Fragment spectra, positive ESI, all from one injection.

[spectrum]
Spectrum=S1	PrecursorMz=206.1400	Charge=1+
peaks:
56.0497 12.1 (C3H6N+)
59.0606 9.3 (C2H7N2+)
68.0495 8.3 (C4H6N+)
81.0447 8.9 (C4H5N2+)
83.0603 12.3 (C4H7N2+)
95.0603 18.2 (C5H7N2+)
97.0760 18.1 (C5H9N2+)
98.0712 13.6 (C4H8N3+)
109.0761 16.1 (C6H9N2+ loss of C4H7N3)
110.0713 17.0 (C5H8N3+ loss of C5H8N2)
111.0915 10.8 (C6H11N2+ loss of C4H5N3)
112.0869 24.3 (C5H10N3+ loss of C5H6N2)
115.9639 13.1
122.0712 22.4 (C6H8N3+ loss of C4H8N2)
123.0662 9.5 (C5H7N4+ loss of C5H9N)
123.0914 15.3 (C7H11N2+ loss of C3H5N3)
124.0505 7.2
124.0869 24.7 (C6H10N3+ loss of C4H6N2)
136.0868 12.4 (C7H10N3+ loss of C3H6N2)
137.0820 37.3 (C6H9N4+ loss of C4H7N)
138.1024 11.2 (C7H12N3+ loss of C3H4N2)
148.0866 27.5 (C8H10N3+ loss of C2H6N2)
149.0819 7.0 (C7H9N4+ loss of C3H7N)
150.1024 9.3 (C8H12N3+ loss of C2H4N2)
151.0974 8.1 (C7H11N4+ loss of C3H5N)
161.0820 13.0 (C8H9N4+ loss of C2H7N)
162.1024 10.3 (C9H12N3+ loss of CH4N2)
163.0973 24.4 (C8H11N4+ loss of C2H5N)
164.0924 34.4 (C7H10N5+ loss of C3H6)
164.1173 16.7 (C9H14N3+ loss of CH2N2)
165.0769 21.3
165.1133 44.5 (C8H13N4+ loss of C2H3N)
179.0926 18.4
189.1132 30.5 (C10H13N4+ loss of NH3)
191.1428 11.3
206.1398 100.0 (precursor)
ID: Ion formula probably C10H16N5+. (p = 0.68). Observed at 668 s.

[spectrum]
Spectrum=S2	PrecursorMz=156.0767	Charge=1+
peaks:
69.0448 26.7 (C3H5N2+ loss of C3H5NO2)
70.0651 6.4 (C4H8N+ loss of C2H2N2O2)
72.0808 6.5 (C4H10N+ loss of C2N2O2)
85.0759 5.3 (C4H9N2+ loss of C2HNO2)
97.0649 5.0
97.0759 11.5 (C5H9N2+ loss of CHNO2)
98.0474 100.0
98.0963 8.7
110.0712 53.0 (C5H8N3+ histidine immonium)
111.0916 8.8
112.0870 8.4 (C5H10N3+ loss of CO2)
114.0661 7.6 (C4H8N3O+ loss of C2H2O)
114.0913 6.3
114.1025 16.0
115.0501 4.9 (C4H7N2O2+ loss of C2H3N)
138.1023 9.2
139.0739 79.7 (C6H9N3O+•)
139.1224 4.7
156.0767 5.7 (precursor)
ID: Likely histidine, NC(Cc1c[nH]cn1)C(=O)O (C6H9N3O2, [M+H]+). (p = 0.76). Observed at 669 s.
Chance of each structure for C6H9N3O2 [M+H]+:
- histidine, NC(Cc1c[nH]cn1)C(=O)O, p=0.76
- something else, p=0.24

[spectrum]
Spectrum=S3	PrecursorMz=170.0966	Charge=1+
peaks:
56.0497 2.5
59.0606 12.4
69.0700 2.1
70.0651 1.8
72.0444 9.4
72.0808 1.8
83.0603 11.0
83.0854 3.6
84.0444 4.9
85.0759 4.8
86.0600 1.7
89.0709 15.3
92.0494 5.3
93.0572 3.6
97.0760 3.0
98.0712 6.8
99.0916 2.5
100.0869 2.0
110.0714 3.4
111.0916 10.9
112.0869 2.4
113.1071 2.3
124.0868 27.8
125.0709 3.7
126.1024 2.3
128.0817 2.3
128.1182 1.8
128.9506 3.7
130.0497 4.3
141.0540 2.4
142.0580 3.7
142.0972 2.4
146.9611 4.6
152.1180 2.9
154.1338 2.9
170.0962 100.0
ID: Ion formula probably C12H12N+. Observed at 669 s.

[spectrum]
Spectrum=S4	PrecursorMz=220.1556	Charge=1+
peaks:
56.0498 12.3 (C3H6N+)
59.0606 16.9 (C2H7N2+)
70.0652 11.1 (C4H8N+)
83.0603 12.7 (C4H7N2+)
85.0760 9.8 (C4H9N2+)
95.0604 15.0 (C5H7N2+)
96.0553 9.6 (C4H6N3+)
97.0760 13.9 (C5H9N2+)
98.0713 12.8 (C4H8N3+)
109.0760 21.2 (C6H9N2+)
110.0713 35.3 (C5H8N3+)
111.0917 21.8 (C6H11N2+)
112.0869 40.5 (C5H10N3+)
122.0713 11.9 (C6H8N3+ loss of C5H10N2)
123.0915 12.0 (C7H11N2+ loss of C4H7N3)
124.0869 17.6 (C6H10N3+ loss of C5H8N2)
134.0710 9.4 (C7H8N3+ loss of C4H10N2)
136.0869 45.7 (C7H10N3+ loss of C4H8N2)
137.0821 67.0 (C6H9N4+ loss of C5H9N)
137.0940 11.1 (C7H11N3+•)
137.1070 9.7 (C8H13N2+ loss of C3H5N3)
138.1022 19.3 (C7H12N3+ loss of C4H6N2)
149.0820 12.8 (C7H9N4+ loss of C4H9N)
150.1023 9.7 (C8H12N3+ loss of C3H6N2)
151.0973 17.3 (C7H11N4+ loss of C4H7N)
161.0820 24.7 (C8H9N4+ loss of C3H9N)
162.1024 22.3 (C9H12N3+ loss of C2H6N2)
163.0972 11.6 (C8H11N4+ loss of C3H7N)
175.0980 12.4 (C9H11N4+ loss of C2H7N)
177.1132 33.3
178.1082 52.6 (C8H12N5+ loss of C3H6)
179.0926 100.0
179.1281 19.0 (C9H15N4+ loss of C2H3N)
202.1088 16.6
203.1284 19.7 (C11H15N4+ loss of NH3)
220.1554 64.4 (precursor)
ID: Ion formula probably C11H18N5+. (p = 0.52). Observed at 670 s.

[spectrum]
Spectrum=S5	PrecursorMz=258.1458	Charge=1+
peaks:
56.0498 19.5 (C3H6N+)
60.0559 13.0
68.0496 12.3 (C4H6N+)
95.0605 11.3 (C5H7N2+)
97.0759 16.1 (C5H9N2+)
109.0760 17.8 (C6H9N2+)
110.0712 35.3 (C5H8N3+)
111.0793 11.5
112.0870 15.8 (C5H10N3+)
122.0712 23.4 (C6H8N3+)
124.0867 15.7 (C6H10N3+)
133.0760 13.3 (C8H9N2+)
134.0712 21.0 (C7H8N3+)
135.0663 12.4 (C6H7N4+)
136.0871 25.3 (C7H10N3+)
137.0820 15.3 (C6H9N4+)
148.0865 15.1 (C8H10N3+)
149.0821 22.0 (C7H9N4+)
150.1027 11.2 (C8H12N3+)
151.0975 18.0 (C7H11N4+)
158.0711 11.8 (C9H8N3+)
161.0822 10.8 (C8H9N4+ loss of C4H7N3)
163.0969 14.0 (C8H11N4+ loss of C4H5N3)
173.0822 11.9 (C9H9N4+ loss of C3H7N3)
174.0775 12.5 (C8H8N5+ loss of C4H8N2)
174.1023 10.5 (C10H12N3+ loss of C2H4N4)
175.0977 55.7 (C9H11N4+ loss of C3H5N3)
176.0919 18.8
177.1135 12.9
189.1134 13.1 (C10H13N4+ loss of C2H3N3)
200.0925 15.2 (C10H10N5+ loss of C2H6N2)
216.1244 45.0 (C11H14N5+ loss of CH2N2)
217.1192 100.0 (C10H13N6+ loss of C2H3N)
218.1269 12.4
241.1200 16.8 (C12H13N6+ loss of NH3)
258.1470 88.9 (precursor)
ID: Ion formula probably C12H16N7+. This ion alone may not settle the call. (p = 0.88). Observed at 671 s.

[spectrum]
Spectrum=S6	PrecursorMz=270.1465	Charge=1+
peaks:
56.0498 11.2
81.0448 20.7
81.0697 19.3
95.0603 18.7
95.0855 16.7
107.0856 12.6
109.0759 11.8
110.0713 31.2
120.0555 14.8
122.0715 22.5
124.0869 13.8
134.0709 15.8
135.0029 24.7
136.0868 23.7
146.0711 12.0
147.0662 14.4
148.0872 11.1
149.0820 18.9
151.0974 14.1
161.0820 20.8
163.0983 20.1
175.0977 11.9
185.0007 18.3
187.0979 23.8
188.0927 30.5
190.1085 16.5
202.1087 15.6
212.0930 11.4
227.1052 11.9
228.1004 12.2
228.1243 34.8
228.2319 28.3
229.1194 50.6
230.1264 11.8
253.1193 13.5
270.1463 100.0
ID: Mass differences fit NH3 to 253.1193, C3H6 to 228.1004. Fragments with one fitting formula: 161.0820 C8H9N4+, 151.0974 C7H11N4+, 149.0820 C7H9N4+, 148.0872 C8H10N3+, 147.0662 C7H7N4+, 136.0868 C7H10N3+, 134.0709 C7H8N3+, 124.0869 C6H10N3+, 122.0715 C6H8N3+, 120.0555 C6H6N3+, 110.0713 C5H8N3+, 109.0759 C6H9N2+, 107.0856 C8H11+, 95.0855 C7H11+, 95.0603 C5H7N2+, 81.0697 C6H9+, 81.0448 C4H5N2+, 56.0498 C3H6N+. Ranked ion formulas (unconfirmed): C13H16N7+ (80% of fragment height). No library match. Observed at 671 s.

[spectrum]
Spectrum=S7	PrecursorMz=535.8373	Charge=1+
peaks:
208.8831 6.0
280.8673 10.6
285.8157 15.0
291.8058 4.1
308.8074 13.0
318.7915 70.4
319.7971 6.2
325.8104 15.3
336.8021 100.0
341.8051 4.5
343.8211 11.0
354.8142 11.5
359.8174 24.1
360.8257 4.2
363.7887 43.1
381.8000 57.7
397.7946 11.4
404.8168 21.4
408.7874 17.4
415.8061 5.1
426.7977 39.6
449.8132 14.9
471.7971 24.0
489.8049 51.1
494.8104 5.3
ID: Likely inorganic or metal-containing ion. (p = 0.80). Observed at 671 s.

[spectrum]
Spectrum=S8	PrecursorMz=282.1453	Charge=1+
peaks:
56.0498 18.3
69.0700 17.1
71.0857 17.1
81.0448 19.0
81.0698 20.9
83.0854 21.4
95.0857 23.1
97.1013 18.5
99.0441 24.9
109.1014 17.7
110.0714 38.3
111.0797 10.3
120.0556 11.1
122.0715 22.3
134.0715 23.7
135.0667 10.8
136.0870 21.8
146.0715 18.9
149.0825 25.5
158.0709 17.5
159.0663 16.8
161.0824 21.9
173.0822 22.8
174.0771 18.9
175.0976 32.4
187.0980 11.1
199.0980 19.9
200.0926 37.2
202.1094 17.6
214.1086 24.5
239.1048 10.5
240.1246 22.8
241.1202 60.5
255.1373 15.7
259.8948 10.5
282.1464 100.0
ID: Mass differences fit C6H10O4 to 136.0870. Fragments with one fitting formula: 174.0771 C8H8N5+, 173.0822 C9H9N4+, 161.0824 C8H9N4+, 159.0663 C8H7N4+, 149.0825 C7H9N4+, 146.0715 C8H8N3+, 136.0870 C7H10N3+, 135.0667 C6H7N4+, 134.0715 C7H8N3+, 122.0715 C6H8N3+, 120.0556 C6H6N3+, 110.0714 C5H8N3+, 109.1014 C8H13+, 99.0441 C5H7O2+, 97.1013 C7H13+, 95.0857 C7H11+, 83.0854 C6H11+, 81.0698 C6H9+, 81.0448 C4H5N2+, 71.0857 C5H11+, 69.0700 C5H9+, 56.0498 C3H6N+. No formula scored well. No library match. Observed at 672 s.

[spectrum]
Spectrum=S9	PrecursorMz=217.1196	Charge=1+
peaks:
56.0498 5.9 (C3H6N+)
60.0559 16.2
81.0447 11.9 (C4H5N2+)
83.0603 6.2 (C4H7N2+)
85.0509 7.6
95.0603 8.7 (C5H7N2+)
97.0760 8.9 (C5H9N2+)
107.0604 7.9 (C6H7N2+)
108.0556 7.1 (C5H6N3+)
109.0761 8.7 (C6H9N2+)
110.0713 16.3 (C5H8N3+)
111.0792 9.8
122.0713 11.8 (C6H8N3+ loss of C4H5N3)
124.0870 6.8 (C6H10N3+ loss of C4H3N3)
133.0759 11.2 (C8H9N2+ loss of C2H4N4)
134.0713 28.0 (C7H8N3+ loss of C3H5N3)
135.0666 20.3 (C6H7N4+ loss of C4H6N2)
135.0789 5.7
136.0744 8.3
136.0871 11.2 (C7H10N3+ loss of C3H3N3)
137.0822 8.1 (C6H9N4+ loss of C4H4N2)
148.0866 10.3 (C8H10N3+ loss of C2H3N3)
149.0820 21.4 (C7H9N4+ loss of C3H4N2)
158.0712 16.3 (C9H8N3+ loss of CH5N3)
161.0822 6.2 (C8H9N4+ loss of C2H4N2)
163.0975 5.6 (C8H11N4+ loss of C2H2N2)
173.0821 5.6 (C9H9N4+ loss of CH4N2)
175.0977 68.9 (C9H11N4+ loss of CH2N2)
176.0932 45.0 (C8H10N5+ loss of C2H3N)
176.1055 9.5 (C9H12N4+•)
177.1008 17.8 (C8H11N5+•)
177.1137 8.7
189.1132 5.9
190.1086 9.1 (C9H12N5+ loss of HCN)
200.0927 11.9 (C10H10N5+ loss of NH3)
217.1203 100.0 (precursor)
ID: Ion formula probably C10H13N6+. (p = 0.74). Observed at 673 s.

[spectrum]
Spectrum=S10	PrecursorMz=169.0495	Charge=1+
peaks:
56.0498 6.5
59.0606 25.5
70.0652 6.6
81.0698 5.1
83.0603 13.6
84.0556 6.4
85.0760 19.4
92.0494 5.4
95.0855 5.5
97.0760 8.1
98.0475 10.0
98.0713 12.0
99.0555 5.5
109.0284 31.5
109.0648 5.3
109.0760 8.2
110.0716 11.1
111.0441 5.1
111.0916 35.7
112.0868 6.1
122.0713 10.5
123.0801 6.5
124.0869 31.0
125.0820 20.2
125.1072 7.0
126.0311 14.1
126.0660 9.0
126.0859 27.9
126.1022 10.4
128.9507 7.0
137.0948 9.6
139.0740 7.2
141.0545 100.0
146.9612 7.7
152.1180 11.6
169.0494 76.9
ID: Ion C8H9O4+, likely [M+H]+ of C8H8O4; structure open. Observed at 674 s.

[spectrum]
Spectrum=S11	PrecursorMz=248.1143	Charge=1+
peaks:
56.0498 4.7 (C3H6N+)
83.0604 4.1 (C4H7N2+)
95.0603 6.3 (C5H7N2+)
97.0760 6.1 (C5H9N2+)
98.0710 4.4 (C4H8N3+)
110.0712 8.3 (C5H8N3+)
111.0917 6.2 (C6H11N2+)
112.0869 7.8 (C5H10N3+)
120.0556 4.2 (C6H6N3+)
122.0714 4.9 (C6H8N3+)
124.0869 100.0 (C6H10N3+)
125.0903 9.1
136.0871 6.3 (C7H10N3+)
137.0821 44.1 (C6H9N4+)
138.1027 6.0 (C7H12N3+)
148.0869 6.4 (C8H10N3+)
149.0812 4.6 (C7H9N4+ loss of C4H5NO2)
150.1020 4.3 (C8H12N3+ loss of C3H2N2O2)
151.0979 4.1 (C7H11N4+ loss of C4H3NO2)
161.0820 88.5 (C8H9N4+ loss of C3H5NO2)
163.0975 5.8 (C8H11N4+ loss of C3H3NO2)
164.1176 4.3 (C9H14N3+ loss of C2N2O2)
165.0770 13.4 (C7H9N4O+ loss of C4H5NO)
165.1132 7.9 (C8H13N4+ loss of C3HNO2)
179.0926 78.1 (C8H11N4O+ loss of C3H3NO)
189.1135 7.6 (C10H13N4+ loss of CHNO2)
202.1085 14.2 (C10H12N5+ loss of CH2O2)
205.1214 4.9
206.1402 7.2
207.0870 14.0 (C9H11N4O2+ loss of C2H3N)
220.1190 29.6 (C10H14N5O+ loss of CO)
ID: Ion formula probably C11H14N5O2+. (p = 0.61). Observed at 674 s.

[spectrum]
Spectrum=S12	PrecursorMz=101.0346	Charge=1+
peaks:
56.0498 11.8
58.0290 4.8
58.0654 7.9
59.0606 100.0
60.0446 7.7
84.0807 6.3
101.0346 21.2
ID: Ion C3H5N2O2+, likely [M+H]+ of C3H4N2O2; structure open. Much of the strong signal is not assigned to this ion. Observed at 675 s.

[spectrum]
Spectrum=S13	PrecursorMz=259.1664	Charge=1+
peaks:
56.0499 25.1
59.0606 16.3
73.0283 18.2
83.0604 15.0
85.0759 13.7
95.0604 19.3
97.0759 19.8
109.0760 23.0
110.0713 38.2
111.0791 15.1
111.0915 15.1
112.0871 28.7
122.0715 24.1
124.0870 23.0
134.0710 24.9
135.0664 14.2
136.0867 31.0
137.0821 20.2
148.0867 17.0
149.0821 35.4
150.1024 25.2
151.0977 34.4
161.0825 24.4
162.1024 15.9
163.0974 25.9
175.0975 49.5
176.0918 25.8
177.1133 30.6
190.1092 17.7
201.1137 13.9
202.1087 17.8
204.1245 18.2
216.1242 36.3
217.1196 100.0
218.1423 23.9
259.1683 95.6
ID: Mass differences fit C3H6 to 217.1196. Fragments with one fitting formula: 163.0974 C8H11N4+, 162.1024 C9H12N3+, 161.0825 C8H9N4+, 151.0977 C7H11N4+, 150.1024 C8H12N3+, 149.0821 C7H9N4+, 148.0867 C8H10N3+, 137.0821 C6H9N4+, 136.0867 C7H10N3+, 135.0664 C6H7N4+, 134.0710 C7H8N3+, 124.0870 C6H10N3+, 122.0715 C6H8N3+, 112.0871 C5H10N3+, 111.0915 C6H11N2+, 110.0713 C5H8N3+, 109.0760 C6H9N2+, 97.0759 C5H9N2+, 95.0604 C5H7N2+, 85.0759 C4H9N2+, 83.0604 C4H7N2+, 73.0283 C3H5O2+, 59.0606 C2H7N2+, 56.0499 C3H6N+. Ranked ion formulas (unconfirmed): C13H19N6+ (91% of fragment height). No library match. Observed at 675 s.

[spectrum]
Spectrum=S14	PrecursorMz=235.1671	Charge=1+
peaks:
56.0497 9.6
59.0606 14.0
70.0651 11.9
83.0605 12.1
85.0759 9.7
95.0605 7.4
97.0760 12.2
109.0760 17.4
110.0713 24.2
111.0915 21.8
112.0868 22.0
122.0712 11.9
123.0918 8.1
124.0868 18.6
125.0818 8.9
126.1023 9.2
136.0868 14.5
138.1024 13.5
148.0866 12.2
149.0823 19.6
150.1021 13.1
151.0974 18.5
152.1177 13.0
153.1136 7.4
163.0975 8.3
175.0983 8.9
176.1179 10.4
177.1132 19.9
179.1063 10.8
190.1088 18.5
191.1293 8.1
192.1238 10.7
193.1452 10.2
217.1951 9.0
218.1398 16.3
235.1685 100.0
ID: Mass differences fit NH3 to 218.1398, C2H7N to 190.1088. Ranked ion formulas (unconfirmed): C11H19N6+ (100% of fragment height). Under C11H19N6+: peaks explained: 218.1398 C11H16N5+, 193.1452 C10H17N4+, 192.1238 C9H14N5+, 191.1293 C10H15N4+, 190.1088 C9H12N5+, 176.1179 C10H14N3+, 175.0983 C9H11N4+, 163.0975 C8H11N4+, 153.1136 C7H13N4+, 152.1177 C8H14N3+, 151.0974 C7H11N4+, 150.1021 C8H12N3+, 149.0823 C7H9N4+, 148.0866 C8H10N3+, 138.1024 C7H12N3+, 136.0868 C7H10N3+, 126.1023 C6H12N3+, 125.0818 C5H9N4+, 124.0868 C6H10N3+, 123.0918 C7H11N2+, 122.0712 C6H8N3+, 112.0868 C5H10N3+, 111.0915 C6H11N2+, 110.0713 C5H8N3+, 109.0760 C6H9N2+, 97.0760 C5H9N2+, 95.0605 C5H7N2+, 85.0759 C4H9N2+, 83.0605 C4H7N2+, 70.0651 C4H8N+, 59.0606 C2H7N2+, 56.0497 C3H6N+. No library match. Observed at 676 s.

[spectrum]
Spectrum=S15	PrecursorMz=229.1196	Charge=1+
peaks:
67.0543 13.7 (C5H7+)
69.0699 10.6 (C5H9+)
81.0447 12.1 (C4H5N2+)
81.0699 21.0 (C6H9+)
83.0854 21.0
93.0698 7.1 (C7H9+)
95.0603 7.1 (C5H7N2+)
95.0855 47.9 (C7H11+)
97.1010 15.6
106.0402 9.3 (C5H4N3+)
109.1011 32.5
110.0713 13.6 (C5H8N3+)
111.0802 7.9
119.0857 9.2
120.0555 10.7 (C6H6N3+)
122.0714 10.6 (C6H8N3+)
133.1013 9.1
134.0713 9.0 (C7H8N3+ loss of C4H5N3)
146.0709 14.8 (C8H8N3+ loss of C3H5N3)
147.0665 46.6 (C7H7N4+ loss of C4H6N2)
148.0738 7.6 (C7H8N4+•)
148.0869 11.1 (C8H10N3+ loss of C3H3N3)
149.0820 12.3 (C7H9N4+ loss of C4H4N2)
161.0820 26.5 (C8H9N4+ loss of C3H4N2)
163.0972 8.3 (C8H11N4+ loss of C3H2N2)
169.9772 7.5
175.1479 28.8
176.1508 8.7
187.0979 35.5 (C10H11N4+ loss of CH2N2)
188.0923 75.1 (C9H10N5+ loss of C2H3N)
189.0991 14.1
189.1136 8.6 (C10H13N4+ loss of CN2)
193.1585 13.8
202.1088 16.4 (C10H12N5+ loss of HCN)
212.0927 10.1 (C11H10N5+ loss of NH3)
229.1197 100.0 (precursor)
ID: Ion formula probably C11H13N6+. This spectrum alone may not be enough to confirm it. (p = 0.68). Observed at 677 s.

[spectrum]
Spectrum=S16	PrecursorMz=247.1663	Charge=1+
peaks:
95.0602 4.1 (C5H7N2+)
110.0712 6.6 (C5H8N3+)
112.0869 8.2 (C5H10N3+)
122.0712 4.8 (C6H8N3+)
124.0868 100.0 (C6H10N3+)
136.0869 7.3 (C7H10N3+)
137.0821 28.7 (C6H9N4+)
138.1024 4.4 (C7H12N3+)
148.0869 7.3 (C8H10N3+ loss of C4H9N3)
150.1023 4.3 (C8H12N3+ loss of C4H7N3)
151.0972 4.1 (C7H11N4+ loss of C5H8N2)
161.0820 47.7 (C8H9N4+ loss of C4H10N2)
163.0977 6.6 (C8H11N4+ loss of C4H8N2)
164.1178 4.4 (C9H14N3+ loss of C3H5N3)
165.0770 7.9
165.1136 5.5 (C8H13N4+ loss of C4H6N2)
179.0926 46.7
189.1128 7.3 (C10H13N4+ loss of C2H6N2)
202.1086 8.8 (C10H12N5+ loss of C2H7N)
204.1241 5.7 (C10H14N5+ loss of C2H5N)
205.1200 9.4 (C9H13N6+ loss of C3H6)
206.1403 5.6 (C10H16N5+ loss of C2H3N)
207.0872 8.8
220.1191 20.5
230.1404 6.0 (C12H16N5+ loss of NH3)
247.1669 24.1 (precursor)
ID: Ion formula probably C12H19N6+. This ion alone may not settle the call. (p = 0.86). Observed at 678 s.

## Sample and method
Source given for the study: built environment
Mass spectrometer: Q Exactive
Extract: 50% ethanol
Method: C18 positive ESI Q Exactive Plus
Data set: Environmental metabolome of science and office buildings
Tags: built environment
MassIVE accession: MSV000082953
